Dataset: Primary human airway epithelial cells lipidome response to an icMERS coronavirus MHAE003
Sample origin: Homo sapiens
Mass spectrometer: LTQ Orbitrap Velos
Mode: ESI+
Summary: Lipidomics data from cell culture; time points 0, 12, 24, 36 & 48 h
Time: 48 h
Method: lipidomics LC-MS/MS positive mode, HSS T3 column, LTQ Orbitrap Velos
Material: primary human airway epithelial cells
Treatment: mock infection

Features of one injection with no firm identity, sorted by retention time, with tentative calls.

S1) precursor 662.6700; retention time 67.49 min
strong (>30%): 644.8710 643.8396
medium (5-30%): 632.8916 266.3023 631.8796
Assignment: Best ion formula, uncertain: C44H86NO2+. The selected precursor is its M+2 isotope peak.

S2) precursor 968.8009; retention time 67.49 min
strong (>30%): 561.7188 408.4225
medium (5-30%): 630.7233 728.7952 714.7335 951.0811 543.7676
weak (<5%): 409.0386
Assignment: Best ion formula, uncertain: C57H111NO8P+. A better scan would help confirm this.

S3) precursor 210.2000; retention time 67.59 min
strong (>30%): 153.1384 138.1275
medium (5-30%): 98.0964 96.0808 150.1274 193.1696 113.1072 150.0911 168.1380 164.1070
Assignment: Not annotated.

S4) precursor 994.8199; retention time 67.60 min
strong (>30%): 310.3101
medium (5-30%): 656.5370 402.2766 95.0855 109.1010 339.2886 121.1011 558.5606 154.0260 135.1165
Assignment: C59H113NO8P+; most likely C59H112NO8P as [M+H]+. No structure assigned. (p = 0.77).
Chance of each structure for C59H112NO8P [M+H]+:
- CCCCCCC=CCCCCCCCCCC(=O)OC(COC=CCCCCCCC=CCCCCCCCC)COP(=O)(O)OCCNC(=O)CCCCCCCCCCCCCCCCC 30%
- something else 70%

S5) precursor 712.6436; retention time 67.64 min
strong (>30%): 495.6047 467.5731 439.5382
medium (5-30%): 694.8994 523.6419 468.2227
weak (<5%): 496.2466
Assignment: Ion formula C43H86NO6+; adduct and structure open. A better scan would help confirm this.

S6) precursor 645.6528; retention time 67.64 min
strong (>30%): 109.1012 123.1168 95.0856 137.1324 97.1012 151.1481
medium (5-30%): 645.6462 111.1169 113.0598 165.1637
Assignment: Best ion formula, uncertain: C44H85O2+. (p = 0.64)

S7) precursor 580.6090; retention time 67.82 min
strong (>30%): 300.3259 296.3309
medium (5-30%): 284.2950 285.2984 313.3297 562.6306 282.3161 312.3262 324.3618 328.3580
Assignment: Reads as inorganic or metal-containing ion. A better scan would help confirm this. (p = 0.77)

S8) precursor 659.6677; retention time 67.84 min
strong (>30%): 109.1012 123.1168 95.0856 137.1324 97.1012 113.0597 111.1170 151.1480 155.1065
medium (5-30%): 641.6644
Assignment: Candidate ion formulas, none certain: C45H87O2+ (score 0.76, explains 96%). By mass alone: 151.1480 C11H19+, 137.1324 C10H17+, 123.1168 C9H15+, 111.1170 C8H15+, 109.1012 C8H13+, 97.1012 C7H13+, 95.0856 C7H11+.
